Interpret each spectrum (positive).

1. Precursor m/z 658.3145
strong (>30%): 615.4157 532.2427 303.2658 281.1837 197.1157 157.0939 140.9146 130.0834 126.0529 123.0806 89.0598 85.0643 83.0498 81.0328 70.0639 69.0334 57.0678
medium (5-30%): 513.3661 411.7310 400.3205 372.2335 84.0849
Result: Fragments with one fitting formula: 123.0806 C8H11O+, 89.0598 C4H9O2+, 83.0498 C5H7O+. Commonly read as 89.0598 (polyethylene glycol unit), though other structures fit. Retention 11.4 min.

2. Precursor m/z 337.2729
strong (>30%): 337.2715 [precursor] 173.1277 151.1482 [C11H19+] 147.1172 [C11H15+] 109.1014 [C8H13+] 107.0843 95.0850 [C7H11+] 83.0856 [C6H11+] 81.0702 [C6H9+] 69.0695 [C5H9+] 64.9772 60.0437 57.0697 [C4H9+] 57.0336 [C3H5O+]
medium (5-30%): 263.2371 [C18H31O+ (loss of C3H6O2)] 182.1612 137.1334 135.1174 [C10H15+] 113.0955 [C7H13O+] 111.0780 85.1003 [C6H13+] 85.0644 [C5H9O+]
Result: Tentatively the lipid MG 18:2 (C21H38O4, [M+H-H2O]+). Confidence 0.51. Retention 11.8 min.

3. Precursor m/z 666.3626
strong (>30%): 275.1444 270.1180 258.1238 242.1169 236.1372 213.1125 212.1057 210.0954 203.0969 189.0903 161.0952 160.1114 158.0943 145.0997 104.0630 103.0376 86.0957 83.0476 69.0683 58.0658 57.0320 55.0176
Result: Fragments with one fitting formula: 160.1114 C11H14N+, 86.0957 C5H12N+, 58.0658 C3H8N+, 55.0176 C3H3O+. Commonly read as 86.0957 (leucine or isoleucine immonium), though other structures fit. Retention 11.5 min.

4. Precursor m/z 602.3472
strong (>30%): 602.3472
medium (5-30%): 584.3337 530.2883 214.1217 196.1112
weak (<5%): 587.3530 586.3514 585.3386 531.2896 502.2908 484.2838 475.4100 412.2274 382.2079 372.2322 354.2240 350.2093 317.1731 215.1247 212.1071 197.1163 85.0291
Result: Fragments with one fitting formula: 85.0291 C4H5O2+. Retention 11.1 min.

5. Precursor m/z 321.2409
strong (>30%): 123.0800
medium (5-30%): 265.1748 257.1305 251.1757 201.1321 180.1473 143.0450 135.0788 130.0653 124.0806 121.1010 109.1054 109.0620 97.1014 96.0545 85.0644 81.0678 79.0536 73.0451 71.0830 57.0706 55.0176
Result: Likely formula C20H32O3 ([M+H]+, ion C20H33O3+). Much of the strong signal is not assigned to this ion. Retention 11.6 min.

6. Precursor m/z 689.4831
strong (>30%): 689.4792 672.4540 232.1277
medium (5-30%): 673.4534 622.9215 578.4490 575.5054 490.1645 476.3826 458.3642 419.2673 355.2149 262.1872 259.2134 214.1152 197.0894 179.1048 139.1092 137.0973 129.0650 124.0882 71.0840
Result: Neutral losses: NH3 to 672.4540. Fragments with one fitting formula: 129.0650 C5H9N2O2+. Retention 11.5 min.

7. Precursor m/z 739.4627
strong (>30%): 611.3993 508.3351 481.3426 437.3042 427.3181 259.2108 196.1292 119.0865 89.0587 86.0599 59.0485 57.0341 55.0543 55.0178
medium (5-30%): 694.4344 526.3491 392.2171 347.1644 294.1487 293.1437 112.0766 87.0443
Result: Fragments with one fitting formula: 112.0766 C6H10NO+, 89.0587 C4H9O2+, 87.0443 C4H7O2+, 86.0599 C4H8NO+, 59.0485 C3H7O+, 57.0341 C3H5O+, 55.0543 C4H7+, 55.0178 C3H3O+. Commonly read as 89.0587 (polyethylene glycol unit), though other structures fit. Retention 11.5 min.

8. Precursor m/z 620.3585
strong (>30%): 214.1218 [C14H16NO+] 198.1268 [C14H16N+]
medium (5-30%): 548.2988 [C33H42NO6+ (loss of C4H8O)] 215.1246 199.1308 143.0721
weak (<5%): 602.3441 549.3013 384.2293 276.1729 252.1371 226.1220 210.1255 200.1324 196.1107 183.1026 156.0793 144.0795 130.0654 85.0277 83.0844 71.0483
Result: Best ion formula, uncertain: C37H50NO7+. Confidence 0.61. Retention 11.4 min.

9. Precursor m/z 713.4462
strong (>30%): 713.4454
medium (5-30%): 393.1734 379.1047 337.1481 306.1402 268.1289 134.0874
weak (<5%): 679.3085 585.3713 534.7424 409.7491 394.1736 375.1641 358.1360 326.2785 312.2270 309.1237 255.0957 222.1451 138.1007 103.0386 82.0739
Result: Fragments with one fitting formula: 103.0386 C4H7O3+. Retention 11.2 min.

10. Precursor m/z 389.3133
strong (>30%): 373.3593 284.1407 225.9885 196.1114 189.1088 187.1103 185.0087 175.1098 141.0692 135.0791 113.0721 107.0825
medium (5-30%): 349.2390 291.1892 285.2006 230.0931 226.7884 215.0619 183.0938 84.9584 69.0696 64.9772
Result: Best ion formula, uncertain: C22H42N2NaO2+. Another ion of the same compound would help confirm this. Much of the strong signal is not assigned to this ion. Retention 11.1 min.

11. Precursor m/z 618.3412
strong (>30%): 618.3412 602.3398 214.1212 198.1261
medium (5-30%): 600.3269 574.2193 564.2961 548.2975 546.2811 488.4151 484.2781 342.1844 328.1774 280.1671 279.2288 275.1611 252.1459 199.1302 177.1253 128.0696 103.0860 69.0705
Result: Fragments with one fitting formula: 103.0860 C4H11N2O+, 69.0705 C5H9+. Retention 11.6 min.

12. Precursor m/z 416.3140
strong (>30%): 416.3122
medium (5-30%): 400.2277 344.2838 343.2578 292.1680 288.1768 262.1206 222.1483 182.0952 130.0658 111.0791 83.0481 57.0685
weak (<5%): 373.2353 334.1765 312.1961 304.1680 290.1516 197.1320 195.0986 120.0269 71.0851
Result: Fragments with one fitting formula: 130.0658 C9H8N+, 71.0851 C5H11+. Commonly read as 130.0658 (indole methylene), though other structures fit. Retention 11.5 min.

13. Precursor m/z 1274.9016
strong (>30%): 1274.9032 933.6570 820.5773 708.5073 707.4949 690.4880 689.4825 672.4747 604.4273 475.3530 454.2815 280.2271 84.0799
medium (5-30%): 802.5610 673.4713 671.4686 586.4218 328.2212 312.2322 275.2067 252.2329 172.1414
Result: Best ion formula, uncertain: C66H120N11O13+. Retention 11.4 min.

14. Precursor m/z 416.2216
strong (>30%): 208.1117 [C15H14N+] 183.0981 182.0952 [C13H12N+] 144.0797 [C10H10N+] 130.0642 [C9H8N+]
medium (5-30%): 233.1177 [C14H17O3+] 199.0771 194.0936 [C11H14O3+•] 185.0939 172.0870 [C12H12O+•] 168.0799 [C12H10N+] 167.0723 [C12H9N+•] 158.0959 [C11H12N+] 157.0808 131.0658 121.0995 120.0805 [C8H10N+] 97.0277 [C5H5O2+] 93.0676 84.0801 [C5H10N+] 81.0682 69.0693 [C5H9+]
Result: Best ion formula, uncertain: C27H30NO3+. Confidence 0.74. Retention 11.7 min.
Chance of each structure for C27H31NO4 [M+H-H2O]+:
- 30% CC1(C)OC23CCC4(C)C(O)(CCC5Cc6c([nH]c7ccccc67)C54C)C2=CC(=O)C1O3
- 4% 6-hydroxylpaspalinine, CC1(C)OC23OC1C(=O)C=C2C1CCC2Cc4c([nH]c5ccccc45)C2(C)C1(C)CC3O
- 66% other

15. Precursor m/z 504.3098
strong (>30%): 316.1657 [C19H24O4+•] 303.1890 303.1610 [C21H21NO+•] 286.1512 251.1608 250.1587 [C18H20N+] 235.1305 208.1310 198.9880 198.1265 [C14H16N+] 197.1152 196.1105 194.0952 [C14H12N+] 185.1063 183.1038 [C13H13N+•] 180.0788 [C10H12O3+•] 156.0784 154.0641 [C11H8N+] 153.1159 138.0984 69.0693 [C5H9+] 67.0545 [C5H7+]
Result: Best ion formula, uncertain: C32H42NO4+. Confidence 0.57. Retention 11.8 min.
Chance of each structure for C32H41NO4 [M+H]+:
- 32% Sulpinine A, C=CC(C)(C)c1ccc2c3c([nH]c2c1)C1(C)C(CCC2(O)C45OC4C(O)C(C(=C)C)OC5CCC12C)C3
- 3% C=C(C)C1OC2CCC3(C)C(O)(CCC4Cc5c([nH]c6cccc(C=CC(C)(C)O)c56)C43C)C2=CC1O
- 65% other

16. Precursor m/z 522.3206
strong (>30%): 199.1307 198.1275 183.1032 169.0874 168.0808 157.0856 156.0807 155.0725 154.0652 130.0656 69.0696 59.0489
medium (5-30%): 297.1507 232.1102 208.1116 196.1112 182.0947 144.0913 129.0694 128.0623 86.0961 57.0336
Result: Fragments with one fitting formula: 156.0807 C11H10N+, 130.0656 C9H8N+, 129.0694 C10H9+, 86.0961 C5H12N+, 69.0696 C5H9+, 59.0489 C3H7O+, 57.0336 C3H5O+. Commonly read as 130.0656 (indole methylene), 86.0961 (leucine or isoleucine immonium), though other structures fit. Retention 11.6 min.

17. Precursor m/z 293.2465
strong (>30%): 109.1014 [C8H13+] 95.0851 [C7H11+] 81.0702 [C6H9+]
medium (5-30%): 243.2086 221.1529 [C14H21O2+ (loss of C5H12)] 164.1499 149.1302 137.1307 135.1159 [C10H15+] 134.1025 123.1174 [C9H15+] 121.0994 119.0861 [C9H11+] 111.1151 105.0678 96.0875 93.0690 [C7H9+] 85.0636 79.0532 [C6H7+] 69.0699 [C5H9+] 67.0537 [C5H7+] 55.0533 [C4H7+]
Result: Tentatively the lipid FA 18:3 methyl ester (C19H32O2, [M+H]+). Confidence 0.56. Retention 11.6 min.

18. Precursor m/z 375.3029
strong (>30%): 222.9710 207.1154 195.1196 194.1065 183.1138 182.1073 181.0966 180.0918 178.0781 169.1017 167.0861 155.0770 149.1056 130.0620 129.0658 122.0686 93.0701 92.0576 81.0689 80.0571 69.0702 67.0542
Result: Fragments with one fitting formula: 169.1017 C13H13+, 93.0701 C7H9+, 69.0702 C5H9+, 67.0542 C5H7+. Formula candidates: C20H43N2O2S+ 0.31. Retention 11.5 min.

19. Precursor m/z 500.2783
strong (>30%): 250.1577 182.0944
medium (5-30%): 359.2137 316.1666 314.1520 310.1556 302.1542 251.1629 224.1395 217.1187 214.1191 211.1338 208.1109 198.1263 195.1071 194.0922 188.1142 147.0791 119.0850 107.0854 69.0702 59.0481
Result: Fragments with one fitting formula: 119.0850 C9H11+, 107.0854 C8H11+, 69.0702 C5H9+, 59.0481 C3H7O+. Formula candidates: C24H42N3O6S+ 0.08. Retention 11.7 min.

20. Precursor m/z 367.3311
strong (>30%): 86.0599 [C4H8NO+]
medium (5-30%): 95.0849 [C7H11+] 69.0325 [C4H5O+] 67.0535 [C5H7+] 55.0547 [C4H7+]
weak (<5%): 107.0835 105.0567 93.0686 91.0537 88.0651 85.0767 [C4H9N2+] 83.0855 81.0699 77.0376 69.0702 [C5H9+] 68.0490 [C4H6N+] 57.0707 56.0578
Result: Likely formula C22H42N2O2 ([M+H]+, ion C22H43N2O2+). Confidence 0.74. Retention 11.1 min.
Chance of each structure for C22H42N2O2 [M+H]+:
- 37% N-(4-amino-4-oxobutyl)octadec-9-enamide, CCCCCCCCC=CCCCCCCCC(=O)NCCCC(N)=O
- 6% N-(2-acetamidoethyl)octadec-9-enamide, CCCCCCCCC=CCCCCCCCC(=O)NCCNC(C)=O
- 57% other

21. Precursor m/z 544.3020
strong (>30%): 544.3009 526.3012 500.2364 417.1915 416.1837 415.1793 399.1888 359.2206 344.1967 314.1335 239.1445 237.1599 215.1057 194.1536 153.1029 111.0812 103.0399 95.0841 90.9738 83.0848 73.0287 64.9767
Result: Fragments with one fitting formula: 153.1029 C8H13N2O+, 111.0812 C7H11O+, 83.0848 C6H11+, 73.0287 C3H5O2+. Retention 11.6 min.

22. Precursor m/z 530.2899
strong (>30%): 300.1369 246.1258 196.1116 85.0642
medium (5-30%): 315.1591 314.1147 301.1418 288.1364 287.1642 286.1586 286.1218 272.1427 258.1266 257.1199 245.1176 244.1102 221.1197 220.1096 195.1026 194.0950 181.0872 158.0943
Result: Formula candidates: C33H40NO5+ 0.38. Retention 11.8 min.

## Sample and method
Listed for the study as a whole: Tolypocladium inflatum, Tolypocladium geodes, Tolypocladium cylindrosporum, Tolypocladium tundrense
Instrument: 6545 Q-TOF LC/MS
Preparation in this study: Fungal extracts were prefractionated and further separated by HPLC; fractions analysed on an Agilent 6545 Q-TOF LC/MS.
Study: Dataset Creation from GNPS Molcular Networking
